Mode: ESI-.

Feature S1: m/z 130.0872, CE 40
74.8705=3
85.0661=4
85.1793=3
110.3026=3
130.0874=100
The ion is C6H12NO2-. A better scan would help confirm this. RT = 9.5 min

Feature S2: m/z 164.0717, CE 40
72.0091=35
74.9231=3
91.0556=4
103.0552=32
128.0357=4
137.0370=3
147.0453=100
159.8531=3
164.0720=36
Likely Phenylalanine, NC(Cc1ccccc1)C(=O)O (C9H11NO2, [M-H]-). Class: Carboxylic acids and derivatives. RT = 9.5 min.
Possible structures for C9H11NO2 [M-H]- (probability): Phenylalanine, NC(Cc1ccccc1)C(=O)O 73% | not listed 27%
Peak assignments: 72.0091 = C2H2NO2- (C7H8 lost) | 91.0556 = C7H7- (C2H3NO2 lost) | 103.0552 = C8H7- (CH3NO2 lost) | 147.0453 = C9H7O2- (NH3 lost) | 164.0720 = C9H10NO2- precursor

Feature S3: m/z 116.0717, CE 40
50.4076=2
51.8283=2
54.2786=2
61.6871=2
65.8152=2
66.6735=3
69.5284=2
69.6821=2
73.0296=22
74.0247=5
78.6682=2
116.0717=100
The ion is C5H10NO2-. RT = 9.5 min.
Peak assignments: 73.0296 = C3H5O2- (C2H5N lost) | 74.0247 = C2H4NO2- (C3H6 lost) | 116.0717 = C5H10NO2- precursor

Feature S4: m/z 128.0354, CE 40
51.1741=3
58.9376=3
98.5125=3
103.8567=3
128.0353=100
Ion formula probably C5H6NO3-. A better scan would help confirm this. RT = 9.5 min

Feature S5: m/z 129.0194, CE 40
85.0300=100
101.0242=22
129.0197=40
[M-H-H2O]- of C5H8O5; best candidate, uncertain: 2-Hydroxyglutaric acid, O=C(O)CCC(O)C(=O)O. Another ion of the same compound would help confirm this. The spectrum may be mixed. RT = 9.5 min.
Peak assignments: 85.0300 = C4H5O2- (CO2 lost) | 101.0242 = C4H5O3- (CO lost) | 129.0197 = C5H5O4- precursor

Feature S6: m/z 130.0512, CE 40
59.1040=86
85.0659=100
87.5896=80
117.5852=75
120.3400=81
Ion formula probably C5H8NO3-. A better scan would help confirm this. The spectrum may be mixed. RT = 9.5 min

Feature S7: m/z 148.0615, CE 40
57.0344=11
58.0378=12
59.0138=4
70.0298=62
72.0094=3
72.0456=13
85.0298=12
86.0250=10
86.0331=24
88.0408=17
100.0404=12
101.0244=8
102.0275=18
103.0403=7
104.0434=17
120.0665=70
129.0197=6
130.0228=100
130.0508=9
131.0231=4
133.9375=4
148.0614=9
The ion is C5H10NO4-. The spectrum may be mixed. RT = 9.6 min.
Peak assignments: 57.0344 = C3H5O- (C2H5NO3 lost) | 70.0298 = C3H4NO- (C2H6O3 lost) | 72.0456 = C3H6NO- (C2H4O3 lost) | 85.0298 = C4H5O2- (CH5NO2 lost) | 86.0250 = C3H4NO2- (C2H6O2 lost) | 88.0408 = C3H6NO2- (C2H4O2 lost) | 100.0404 = C4H6NO2- (CH4O2 lost) | 101.0244 = C4H5O3- (CH5NO lost) | 103.0403 = C4H7O3- (CH3NO lost) | 120.0665 = C4H10NO3- (CO lost) | 130.0508 = C5H8NO3- (H2O lost) | 148.0614 = C5H10NO4- precursor

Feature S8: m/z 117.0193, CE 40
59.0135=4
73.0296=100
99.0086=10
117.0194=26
Likely Succinic acid, O=C(O)CCC(=O)O (C4H6O4, [M-H]-). RT = 9.6 min.
Possible structures for C4H6O4 [M-H]- (probability): Succinic acid, O=C(O)CCC(=O)O 78% | not listed 22%
Peak assignments: 59.0135 = C2H3O2- acetate or sugar cross-ring ion | 73.0296 = C3H5O2- (CO2 lost) | 99.0086 = C4H3O3- (H2O lost) | 117.0194 = C4H5O4- precursor

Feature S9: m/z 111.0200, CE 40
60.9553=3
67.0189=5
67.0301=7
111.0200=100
The ion is C4H3N2O2-. RT = 9.6 min

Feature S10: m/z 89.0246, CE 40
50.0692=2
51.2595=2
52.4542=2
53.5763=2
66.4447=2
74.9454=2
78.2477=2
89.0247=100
Ion formula probably C3H5O3-. May be an in-source fragment. RT = 9.7 min

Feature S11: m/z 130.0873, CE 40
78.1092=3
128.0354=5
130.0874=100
The ion is C6H12NO2-. A better scan would help confirm this. RT = 9.7 min

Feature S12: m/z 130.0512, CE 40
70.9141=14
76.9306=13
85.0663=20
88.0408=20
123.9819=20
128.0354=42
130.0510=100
The ion is C5H8NO3-. A better scan would help confirm this. The spectrum may be mixed. RT = 9.7 min

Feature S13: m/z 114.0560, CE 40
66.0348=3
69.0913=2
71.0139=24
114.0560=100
C5H8NO2-; most likely C5H9NO2 as [M-H]-. No structure assigned. RT = 9.8 min.
Peak assignments: 66.0348 = C4H4N- (CH4O2 lost) | 71.0139 = C3H3O2- (C2H5N lost) | 114.0560 = C5H8NO2- precursor

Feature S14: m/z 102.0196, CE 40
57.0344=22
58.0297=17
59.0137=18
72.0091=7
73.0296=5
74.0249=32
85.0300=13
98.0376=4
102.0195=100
[M-H]- of C3H5NO3; best candidate, uncertain: N-formylglycine, O=CNCC(=O)O. Class: Carboxylic acids and derivatives. RT = 9.8 min.
Possible structures for C3H5NO3 [M-H]- (probability): N-formylglycine, O=CNCC(=O)O 70% | not listed 30%
Peak assignments: 58.0297 = C2H4NO- (CO2 lost) | 59.0137 = C2H3O2- (HNCO lost) | 72.0091 = C2H2NO2- (CH2O lost) | 74.0249 = C2H4NO2- (CO lost) | 102.0195 = C3H4NO3- precursor

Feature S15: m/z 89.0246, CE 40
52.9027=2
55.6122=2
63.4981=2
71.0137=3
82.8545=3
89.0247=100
Ion formula probably C3H5O3-. May be an in-source fragment. RT = 9.9 min

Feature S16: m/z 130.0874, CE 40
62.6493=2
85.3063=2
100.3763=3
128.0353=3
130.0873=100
The ion is C6H12NO2-. A better scan would help confirm this. RT = 9.9 min

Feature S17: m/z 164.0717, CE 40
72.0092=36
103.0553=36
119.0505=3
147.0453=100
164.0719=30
Likely Phenylalanine, NC(Cc1ccccc1)C(=O)O (C9H11NO2, [M-H]-). Class: Carboxylic acids and derivatives. RT = 9.9 min.
Possible structures for C9H11NO2 [M-H]- (probability): Phenylalanine, NC(Cc1ccccc1)C(=O)O 73% | not listed 27%
Peak assignments: 72.0092 = C2H2NO2- (C7H8 lost) | 103.0553 = C8H7- (CH3NO2 lost) | 147.0453 = C9H7O2- (NH3 lost) | 164.0719 = C9H10NO2- precursor

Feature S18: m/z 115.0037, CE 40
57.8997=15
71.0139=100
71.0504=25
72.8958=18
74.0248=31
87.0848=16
[M-H]- of C4H4O4; a weak lead is Fumaric acid, O=C(O)C=CC(=O)O or something close to it. RT = 9.9 min

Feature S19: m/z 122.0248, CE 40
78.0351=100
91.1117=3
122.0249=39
C6H4NO2-; most likely C6H5NO2 as [M-H]-. No structure assigned. A better scan would help confirm this. RT = 9.9 min.
Possible structures for C6H5NO2 [M-H]- (probability): nicotinic acid, O=C(O)c1cccnc1 47% | Isonicotinic acid, O=C(O)c1ccncc1 7% | not listed 46%
Peak assignments: 78.0351 = C5H4N- (CO2 lost) | 122.0249 = C6H4NO2- precursor

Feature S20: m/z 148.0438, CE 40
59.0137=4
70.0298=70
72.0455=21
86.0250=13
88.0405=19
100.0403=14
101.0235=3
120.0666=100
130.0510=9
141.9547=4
The ion is C5H10NO2S-. Class: Carboxylic acids and derivatives. RT = 10.0 min.
Peak assignments: 70.0298 = C3H4NO- (C2H6OS lost) | 72.0455 = C3H6NO- (C2H4OS lost) | 86.0250 = C3H4NO2- (C2H6S lost) | 88.0405 = C3H6NO2- (C2H4S lost) | 100.0403 = C4H6NO2- (CH4S lost)

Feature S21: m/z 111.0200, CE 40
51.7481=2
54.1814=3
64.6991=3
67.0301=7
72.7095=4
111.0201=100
The ion is C4H3N2O2-. A better scan would help confirm this. RT = 10.0 min

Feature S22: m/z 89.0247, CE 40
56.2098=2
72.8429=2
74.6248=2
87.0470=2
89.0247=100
Ion formula probably C3H5O3-. May be an in-source fragment. RT = 10.1 min

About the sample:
Organism: Mus musculus
Mass spectrometer: Thermo Q Exactive Orbitrap
Sample: material: T cells; extract: 80% methanol; chromatography: HILIC; XBridge Amide (100 x 4.6mm,3.5um)
